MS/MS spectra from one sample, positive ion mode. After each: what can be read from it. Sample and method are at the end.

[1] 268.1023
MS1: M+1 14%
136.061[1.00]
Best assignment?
Tentatively Adenosine, Nc1ncnc2c1ncn2C1OC(CO)C(O)C1O or a related isomer (C10H13N5O4, [M+H]+). Eluted at 3.5 min. CE 19.
Fragment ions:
  136.061: C5H6N5+ (loss of C5H8O4)
Candidates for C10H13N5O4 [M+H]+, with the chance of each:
  Adenosine, Nc1ncnc2c1ncn2C1OC(CO)C(O)C1O, p=39%
  something else, p=61%

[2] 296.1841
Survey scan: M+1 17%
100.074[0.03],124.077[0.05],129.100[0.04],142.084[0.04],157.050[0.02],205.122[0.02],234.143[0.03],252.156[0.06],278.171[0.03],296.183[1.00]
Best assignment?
Losses from the precursor: C3H9NO2 to 205.122. Eluted at 3.5 min. CE 21.

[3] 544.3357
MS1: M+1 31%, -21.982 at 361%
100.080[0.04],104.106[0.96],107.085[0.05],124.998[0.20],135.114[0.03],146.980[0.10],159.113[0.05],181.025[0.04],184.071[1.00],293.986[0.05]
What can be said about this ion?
Best ion formula, uncertain: C28H51NO7P+. The call may need more than this one scan. Eluted at 3.5 min. CE 41.
Fragment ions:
  184.071: C5H15NO4P+
  124.998: C2H6O4P+
  107.085: C8H11+
  104.106: C5H14NO+

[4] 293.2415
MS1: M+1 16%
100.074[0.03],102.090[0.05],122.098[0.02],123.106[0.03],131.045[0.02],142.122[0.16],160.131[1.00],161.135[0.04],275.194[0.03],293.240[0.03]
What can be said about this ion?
[M+H]+ of C14H32N2O4; best candidate, uncertain: Edetol, CC(O)CN(CCN(CC(C)O)CC(C)O)CC(C)O. Eluted at 3.5 min. CE 21.
Fragment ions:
  293.240: precursor
  160.131: C8H18NO2+ (loss of C6H15NO2)
  142.122: C8H16NO+ (loss of C6H17NO3)
  102.090: C5H12NO+ (loss of C9H21NO3)
Candidates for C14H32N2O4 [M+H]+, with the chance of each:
  Edetol, CC(O)CN(CCN(CC(C)O)CC(C)O)CC(C)O, p=52%
  something else, p=48%

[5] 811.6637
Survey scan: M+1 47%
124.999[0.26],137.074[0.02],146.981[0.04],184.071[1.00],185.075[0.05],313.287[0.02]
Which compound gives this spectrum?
A weak lead: SM 42:3;O2, C47H91N2O6P, [M+H]+. Eluted at 3.6 min. CE 62.
Fragment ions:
  184.071: C5H15NO4P+
  124.999: C2H6O4P+

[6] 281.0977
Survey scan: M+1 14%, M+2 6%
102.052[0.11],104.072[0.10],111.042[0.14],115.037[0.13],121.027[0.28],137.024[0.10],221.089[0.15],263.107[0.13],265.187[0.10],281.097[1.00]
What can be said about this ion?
Unknown. Eluted at 3.6 min. CE 20.

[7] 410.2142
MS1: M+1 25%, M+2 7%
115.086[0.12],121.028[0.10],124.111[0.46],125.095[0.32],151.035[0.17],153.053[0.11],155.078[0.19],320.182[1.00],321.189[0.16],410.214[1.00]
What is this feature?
By mass alone: 153.053 C8H9O3+, 125.095 C8H13O+, 124.111 C8H14N+. Eluted at 3.6 min. CE 30.

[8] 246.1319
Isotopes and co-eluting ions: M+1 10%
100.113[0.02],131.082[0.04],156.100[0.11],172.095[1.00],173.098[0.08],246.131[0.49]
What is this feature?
Best ion formula, uncertain: C11H20NO5+. Eluted at 3.6 min. CE 17.
Fragment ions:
  246.131: precursor
  172.095: C8H14NO3+ (loss of C3H6O2)
  156.100: C8H14NO2+ (loss of C3H6O3)

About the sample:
Organism: Homo sapiens
MS platform: Agilent 6550 QTOF
This injection: clinical group: unexplained infertility; method: HILIC positive mode; material: follicular fluid; sample source: Follicular fluid; fertility status: UI
Dataset: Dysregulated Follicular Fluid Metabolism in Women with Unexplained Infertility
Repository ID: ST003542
